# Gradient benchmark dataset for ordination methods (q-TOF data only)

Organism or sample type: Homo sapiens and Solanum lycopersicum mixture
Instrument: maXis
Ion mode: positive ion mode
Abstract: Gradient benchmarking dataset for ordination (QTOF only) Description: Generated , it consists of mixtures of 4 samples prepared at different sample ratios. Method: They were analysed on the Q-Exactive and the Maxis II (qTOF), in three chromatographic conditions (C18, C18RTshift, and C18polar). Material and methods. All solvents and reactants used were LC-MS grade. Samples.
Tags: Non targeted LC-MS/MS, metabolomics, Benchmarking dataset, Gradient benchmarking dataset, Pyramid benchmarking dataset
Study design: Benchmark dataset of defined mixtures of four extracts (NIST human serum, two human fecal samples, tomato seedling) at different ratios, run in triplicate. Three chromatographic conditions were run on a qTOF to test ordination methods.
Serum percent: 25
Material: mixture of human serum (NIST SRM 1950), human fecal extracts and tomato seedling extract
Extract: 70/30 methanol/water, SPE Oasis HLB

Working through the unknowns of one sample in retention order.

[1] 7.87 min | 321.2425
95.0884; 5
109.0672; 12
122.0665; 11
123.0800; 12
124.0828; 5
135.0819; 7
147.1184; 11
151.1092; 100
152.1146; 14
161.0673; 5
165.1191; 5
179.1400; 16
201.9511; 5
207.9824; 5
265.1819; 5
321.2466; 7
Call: Ion formula C20H33O3+; adduct and structure open. A better scan would help confirm this. Some main peaks are unassigned, so the spectrum may be mixed.

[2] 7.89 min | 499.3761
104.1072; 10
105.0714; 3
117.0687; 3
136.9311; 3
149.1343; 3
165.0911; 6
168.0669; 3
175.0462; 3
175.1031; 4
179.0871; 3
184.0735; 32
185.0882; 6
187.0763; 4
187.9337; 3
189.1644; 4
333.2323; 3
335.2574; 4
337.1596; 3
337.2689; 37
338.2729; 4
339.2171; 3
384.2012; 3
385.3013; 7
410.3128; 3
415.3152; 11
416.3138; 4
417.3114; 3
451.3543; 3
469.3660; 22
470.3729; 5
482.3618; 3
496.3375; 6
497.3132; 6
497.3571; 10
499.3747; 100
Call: Losses from the precursor: CH2O to 469.3660. Low-mass fragments fit 104.1072 C5H14NO+. Commonly read as 104.1072 (choline), though other structures fit. No formula scored well. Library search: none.

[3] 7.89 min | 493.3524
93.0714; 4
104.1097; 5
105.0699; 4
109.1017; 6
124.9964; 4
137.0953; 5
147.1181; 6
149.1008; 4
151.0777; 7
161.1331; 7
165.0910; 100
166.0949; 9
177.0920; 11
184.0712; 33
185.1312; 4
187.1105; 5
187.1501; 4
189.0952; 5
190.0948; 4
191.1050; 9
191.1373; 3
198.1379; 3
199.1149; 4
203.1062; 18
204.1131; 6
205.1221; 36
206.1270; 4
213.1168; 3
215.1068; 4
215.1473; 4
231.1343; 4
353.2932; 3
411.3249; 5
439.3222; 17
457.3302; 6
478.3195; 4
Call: Losses from the precursor: 3 H2O to 439.3222. Low-mass fragments fit 161.1331 C12H17+, 109.1017 C8H13+. No formula scored well. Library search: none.

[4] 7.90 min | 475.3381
95.0850; 4 "C7H11+"
104.1071; 28
107.0823; 4
109.1029; 8
123.1183; 8
131.0035; 4
132.1028; 5
133.1010; 6 "C10H13+"
137.0964; 12 "C9H13O+"
145.0996; 5
149.0997; 4
151.0729; 6
153.1202; 4
157.0986; 4
164.0821; 21 "C10H12O2+•"
165.0905; 100 "C10H13O2+"
166.0933; 15
175.1456; 5
177.1294; 6
183.1181; 4
189.0923; 4
191.1082; 11
199.1094; 4
203.1031; 8
205.1225; 21 "C13H17O2+"
213.1643; 5 "C16H21+"
229.1580; 7 "C16H21O+"
239.1803; 4 "C18H23+"
245.1936; 4
269.1357; 5
335.8493; 4
339.2136; 6
413.3431; 4
442.3464; 10
460.3430; 8
473.3668; 5
Call: Ion formula probably C29H47O5+. A better scan would help confirm this.

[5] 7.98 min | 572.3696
87.1006; 3
104.1093; 8
108.0544; 3
119.0833; 4
124.9968; 3
142.0534; 3
184.0725; 100 "C5H15NO4P+"
185.0796; 5 "C9H13O4+"
201.0520; 6 "C5H14O6P+"
203.1772; 4
258.1055; 3
260.1341; 3
286.1521; 4
339.2850; 6
442.3130; 7
470.2490; 3
486.2412; 5
487.2494; 3
554.3528; 4
572.3699; 13 "C30H55NO7P+ precursor"
Call: Ion C30H55NO7P+, likely [M+H]+ of C30H54NO7P; structure open. Likely class: Glycerophospholipids. A better scan would help confirm this.

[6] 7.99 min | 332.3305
91.0551; 50
92.0574; 3
240.2680; 100 "C16H34N+"
241.2711; 26
332.3298; 73 "C23H42N+ precursor"
Call: Tentatively dodecyl-[(4-ethylphenyl)methyl]-dimethylazanium, CCCCCCCCCCCC[N+](C)(C)Cc1ccc(CC)cc1 or a related isomer (C23H42N, [M]+). A better scan would help confirm this.
Chance of each structure for C23H42N [M]+: dodecyl-[(4-ethylphenyl)methyl]-dimethylazanium, CCCCCCCCCCCC[N+](C)(C)Cc1ccc(CC)cc1, p=0.54 | not listed, p=0.46

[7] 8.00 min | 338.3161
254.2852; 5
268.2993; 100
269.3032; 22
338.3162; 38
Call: Candidate ion formulas, none certain: C20H40N3O+, score 0.52. The first would be C20H39N3O as [M+H]+. If C20H40N3O+: assigned ions: 268.2993 C18H38N+, 254.2852 C17H36N+. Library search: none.

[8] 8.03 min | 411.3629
84.0824; 4
93.0681; 5
95.0832; 4
121.1009; 6 "C9H13+"
125.1243; 4
131.0847; 4 "C10H11+"
133.0991; 8
135.1128; 4
141.0540; 4
145.1005; 5 "C11H13+"
147.1164; 5 "C11H15+"
149.0953; 52 "C10H13O+"
157.1044; 5
161.1306; 4
169.0254; 14
172.0636; 4
173.1377; 4
174.0996; 9
175.1129; 34
176.1118; 5
188.1168; 4
189.1269; 100 "C13H17O+"
190.1295; 16
201.0358; 4
201.1251; 10
203.1391; 15
203.1851; 4
257.1039; 5
295.1939; 5
299.2529; 6
310.1739; 4
327.1863; 4
Call: Ion formula probably C29H47O+. A better scan would help confirm this.
Chance of each structure for C29H46O [M+H]+: Stigmasta-4,6-dien-3-one, CCC(CCC(C)C1CCC2C3C=CC4=CC(=O)CCC4(C)C3CCC12C)C(C)C, p=0.10 | not listed, p=0.90

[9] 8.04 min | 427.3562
81.0704; 5 "C6H9+"
97.0665; 12
105.0703; 10 "C8H9+"
107.0856; 5 "C8H11+"
109.1013; 14 "C8H13+"
119.0853; 6 "C9H11+"
121.0986; 8
133.1001; 16 "C10H13+"
135.1143; 5
144.1014; 6
145.0982; 9
147.1147; 16
149.0958; 100 "C10H13O+"
149.1314; 9 "C11H17+"
150.0989; 11
159.1171; 13 "C12H15+"
161.1305; 21
173.1310; 5
175.1088; 6
175.1471; 21 "C13H19+"
177.1621; 7
185.1326; 6 "C14H17+"
187.1460; 11
189.1280; 38 "C13H17O+"
189.1643; 22 "C14H21+"
191.1441; 6
191.1769; 6
193.1589; 5 "C13H21O+"
201.1641; 24 "C15H21+"
203.1414; 13
203.1805; 7
205.1268; 7
205.1611; 12
215.1809; 11
219.1713; 7
255.2117; 5 "C19H27+"
Call: Ion C29H47O2+, likely [M+H]+ of C29H46O2; structure open.

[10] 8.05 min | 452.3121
137.0587; 7 "C8H9O2+"
145.0972; 6
149.0971; 9
177.0882; 7
187.0672; 6
205.1622; 6
235.1605; 7
245.0444; 5
280.2993; 100 "C19H38N+"
281.3012; 20
282.3063; 5
295.1252; 5
298.3058; 18
299.3182; 7
304.1323; 5
307.1335; 6
328.8166; 5
336.2887; 5 "C21H38NO2+"
337.2025; 9
353.2486; 5
377.1946; 5
378.2854; 10
395.2501; 11
429.2099; 6
452.3093; 6 "C22H47NO6P+ precursor"
Call: Ion formula probably C22H47NO6P+.

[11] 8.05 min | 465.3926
98.9845; 4
105.0725; 4
121.1015; 4
123.1186; 5
133.1035; 4
149.0965; 94 "C10H13O+"
150.1006; 13
155.0092; 9
161.1344; 5
163.1122; 3
174.1048; 5
175.1118; 15 "C12H15O+"
175.1469; 5 "C13H19+"
189.1264; 100 "C13H17O+"
190.1286; 16
199.1484; 4
203.1439; 10 "C14H19O+"
205.1624; 4
221.1889; 4
292.2992; 19
293.2997; 6
310.3052; 5
Call: Ion C29H53O4+, likely [M+H]+ of C29H52O4; structure open. A better scan would help confirm this.

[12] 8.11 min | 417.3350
95.0838; 6
105.0701; 5 "C8H9+"
107.0874; 5
109.0648; 5 "C7H9O+"
109.1025; 7
119.0890; 8
135.1156; 9
137.0592; 56 "C8H9O2+"
138.0632; 5
145.1058; 5
147.1124; 7
149.0992; 8
150.0656; 6
152.1222; 5
159.1145; 11
160.1197; 5
161.1018; 6
162.0675; 6
163.0768; 28
173.0991; 7
173.1342; 9
177.0382; 5
177.0910; 100 "C11H13O2+"
178.0950; 12
187.1496; 5
191.1077; 27
192.1189; 5
201.1582; 6
203.1051; 11 "C13H15O2+"
213.1634; 6 "C16H21+"
237.1618; 5
270.1400; 16
284.1591; 5
313.2508; 5 "C22H33O+"
325.1534; 6
399.3270; 8 "C27H43O2+"
Call: Ion C27H45O3+, likely [M+H]+ of C27H44O3; structure open. Likely class: Prenol lipids.
Chance of each structure for C27H44O3 [M+H]+: Calcitriol, C=C1C(=CC=C2CCCC3(C)C2CCC3C(C)CCCC(C)(C)O)CC(O)CC1O, p=0.07 | Secalciferol, C=C1CCC(O)CC1=CC=C1CCCC2(C)C1CCC2C(C)CCC(O)C(C)(C)O, p=0.03 | not listed, p=0.90

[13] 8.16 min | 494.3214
95.0864; 14
98.9836; 5 "H4O4P+"
107.0853; 5 "C8H11+"
109.1016; 9 "C8H13+"
119.0863; 5 "C9H11+"
121.1030; 9
123.1154; 6
135.1147; 6
137.1302; 5
145.1025; 9
149.0921; 9
153.1256; 6
154.9870; 5
155.0116; 42
156.0094; 6
165.0541; 5 "C9H9O3+"
165.0909; 10 "C10H13O2+"
167.1141; 5
173.0728; 5
174.1289; 5
184.0447; 5
184.0741; 36 "C5H15NO4P+"
229.0767; 6
229.1574; 5 "C16H21O+"
240.0918; 5
265.2605; 6
322.3060; 19
331.2193; 5
339.2897; 23 "C21H39O3+"
340.2873; 12
341.2852; 5
353.3046; 100 "C22H41O3+"
354.3111; 24
355.3149; 5
451.2837; 5 "C22H44O7P+"
459.3140; 5
Call: Ion formula probably C24H49NO7P+. Likely class: Glycerophospholipids.

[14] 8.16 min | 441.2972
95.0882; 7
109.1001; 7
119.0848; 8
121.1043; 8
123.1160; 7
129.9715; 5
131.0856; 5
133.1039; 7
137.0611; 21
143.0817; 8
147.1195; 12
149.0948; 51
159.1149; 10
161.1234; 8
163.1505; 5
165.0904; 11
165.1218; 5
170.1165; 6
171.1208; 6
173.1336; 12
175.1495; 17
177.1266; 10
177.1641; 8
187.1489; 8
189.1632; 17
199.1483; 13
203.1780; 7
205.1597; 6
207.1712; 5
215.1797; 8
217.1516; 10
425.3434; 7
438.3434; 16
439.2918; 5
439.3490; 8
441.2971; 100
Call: Ion formula probably C28H41O4+. A better scan would help confirm this.

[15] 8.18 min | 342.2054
91.0552; 4
98.0961; 7 "C6H12N+"
103.0564; 9
105.0341; 6 "C7H5O+"
110.0958; 5 "C7H12N+"
112.0763; 8 "C6H10NO+"
131.0491; 13 "C9H7O+"
135.0440; 100 "C8H7O2+"
135.0780; 5
136.0501; 7
138.0868; 6
145.0739; 6
160.0088; 7
161.0607; 14
165.0933; 5
171.0893; 5
171.1180; 5
173.0566; 4
177.0296; 4
199.1135; 10
224.2366; 4
227.1012; 5
229.1194; 13
230.1260; 5
249.0672; 4
314.2122; 6 "C20H28NO2+"
342.2024; 18 "C21H28NO3+ precursor"
Call: Ion formula C21H28NO3+; adduct and structure open. Likely class: Benzodioxoles. A better scan would help confirm this.

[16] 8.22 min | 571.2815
112.0760; 33 "C6H10NO+"
113.0790; 7
135.0435; 12 "C8H7O2+"
140.1055; 7
149.0231; 8 "C8H5O3+"
165.0934; 6
166.0873; 14
166.1229; 9 "C10H16NO+"
173.0578; 8
192.1014; 40 "C11H14NO2+"
193.1044; 9
201.0543; 55 "C12H9O3+"
223.0748; 6 "C15H11O2+"
225.0554; 35 "C14H9O3+"
251.0702; 20 "C16H11O3+"
252.0728; 8
255.0652; 21 "C15H11O4+"
279.0645; 6 "C17H11O4+"
310.1431; 43 "C19H20NO3+"
311.1466; 17
319.0965; 12 "C20H15O4+"
331.0933; 6 "C16H15N2O6+"
336.1593; 38 "C21H22NO3+"
337.1603; 7
338.1371; 46 "C20H20NO4+"
339.1407; 8
345.1115; 23 "C22H17O4+"
346.1145; 6
373.1048; 61 "C23H17O5+"
374.1091; 16
401.0998; 32 "C24H17O6+"
402.1050; 11
458.1956; 31 "C28H28NO5+"
459.2010; 7
486.1901; 100 "C29H28NO6+"
487.1953; 29
Call: Tentatively O=C(C1C=CC(c2ccc3c(c2)OCO3)C(C=Cc2ccc3c(c2)OCO3)C1C(=O)N1CCCCC1)N1CCCCC1 or a related isomer (C34H38N2O6, [M+H]+). Likely class: Benzodioxoles.
Chance of each structure for C34H38N2O6 [M+H]+: O=C(C1C=CC(c2ccc3c(c2)OCO3)C(C=Cc2ccc3c(c2)OCO3)C1C(=O)N1CCCCC1)N1CCCCC1, p=0.15 | O=C(C1C=CC(c2ccc3c(c2)OCO3)C(C(=O)N2CCCCC2)C1C=Cc1ccc2c(c1)OCO2)N1CCCCC1, p=0.13 | Pipercyclobutanamide A(rel), O=C(C=CC1C(C=Cc2ccc3c(c2)OCO3)C(C(=O)N2CCCCC2)C1c1ccc2c(c1)OCO2)N1CCCCC1, p=0.05 | O=C(C=CC1C(c2ccc3c(c2)OCO3)C=CC(C(=O)N2CCCCC2)C1c1ccc2c(c1)OCO2)N1CCCCC1, p=0.05 | O=C(C1C(C=Cc2ccc3c(c2)OCO3)C(C=Cc2ccc3c(c2)OCO3)C1C(=O)N1CCCCC1)N1CCCCC1, p=0.03 | not listed, p=0.59
